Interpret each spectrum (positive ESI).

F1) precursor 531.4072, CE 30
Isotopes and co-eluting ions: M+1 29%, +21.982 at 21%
105.0006 100 C3H5O2S+
57.0705 33 C4H9+
85.1015 28 C6H13+
71.0860 28 C5H11+
73.0288 20 C3H5O2+
69.0704 13 C5H9+
97.1014 7 C7H13+
69.0453 7
314.3764 7
175.9413 6
436.7439 6
77.0744 5
Interpretation: [M+H]+ of C30H58O5S; probably CCCCCCCCCCCCOC(=O)CCSCCC(=O)OCCCCCCC(O)CCCCC or a near isomer. Likely class: Carboxylic acids and derivatives. Estimated probability 0.84. Retention 18.9 min.
Candidates for C30H58O5S [M+H]+, with the chance of each: Didodecyl 3,3'-sulphinylbispropionate, CCCCCCCCCCCCOC(=O)CC[S+]([O-])CCC(=O)OCCCCCCCCCCCC, p=30% | CCCCCCCCCCCCOC(=O)CCSCCC(=O)OCCCCCCC(O)CCCCC, p=5% | CCCCCCCCCCCCOC(=O)CCSCC(O)C(=O)OCCCCCCCCCCCC, p=4% | CC(C)CCCCCCCCCOC(=O)CC[S+]([O-])CCC(=O)OCCCCCCCCCC(C)C (in silico), p=3% | CCCCCCCCCCCCOC(=O)CCSCCC(=O)OCCCCCCCCCCCCO (in silico), p=3% | other, p=55%

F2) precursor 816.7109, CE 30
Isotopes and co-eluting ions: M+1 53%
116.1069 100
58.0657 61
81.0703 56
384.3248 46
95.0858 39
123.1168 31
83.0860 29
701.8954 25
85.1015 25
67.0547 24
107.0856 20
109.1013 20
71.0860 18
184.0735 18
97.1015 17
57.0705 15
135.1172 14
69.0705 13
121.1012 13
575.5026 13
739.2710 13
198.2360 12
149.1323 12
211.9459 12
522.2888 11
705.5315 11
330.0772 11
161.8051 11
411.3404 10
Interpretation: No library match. No formula scored well. Low-mass fragments fit 149.1323 C11H17+, 135.1172 C10H15+, 123.1168 C9H15+, 121.1012 C9H13+, 116.1069 C6H14NO+, 109.1013 C8H13+, 107.0856 C8H11+, 97.1015 C7H13+, 95.0858 C7H11+, 85.1015 C6H13+, 83.0860 C6H11+, 81.0703 C6H9+, 71.0860 C5H11+, 67.0547 C5H7+, 58.0657 C3H8N+. Retention 18.9 min.

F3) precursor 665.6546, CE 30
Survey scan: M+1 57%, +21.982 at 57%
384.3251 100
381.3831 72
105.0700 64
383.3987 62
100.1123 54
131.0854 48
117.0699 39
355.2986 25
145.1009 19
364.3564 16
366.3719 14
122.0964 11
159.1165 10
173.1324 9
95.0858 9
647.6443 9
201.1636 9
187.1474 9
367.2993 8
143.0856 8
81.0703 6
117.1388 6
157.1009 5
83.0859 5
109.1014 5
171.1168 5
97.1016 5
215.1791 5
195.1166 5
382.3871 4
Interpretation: C42H85N2O3+; most likely C42H84N2O3 as [M+H]+. No structure assigned. Retention 18.9 min.

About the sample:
Instrument: Thermo Q Exactive HF-X Orbitrap
Method: reversed phase C30, polarity switching
Run type: pooled QC
Sample: sample source: Plasma VLDL Fraction; material: Blood (plasma); sec fraction: QC Pool; chromatography: Reversed phase; Thermo Accucore C30 (150 x 2.1 mm, 2.6 µm)
Study: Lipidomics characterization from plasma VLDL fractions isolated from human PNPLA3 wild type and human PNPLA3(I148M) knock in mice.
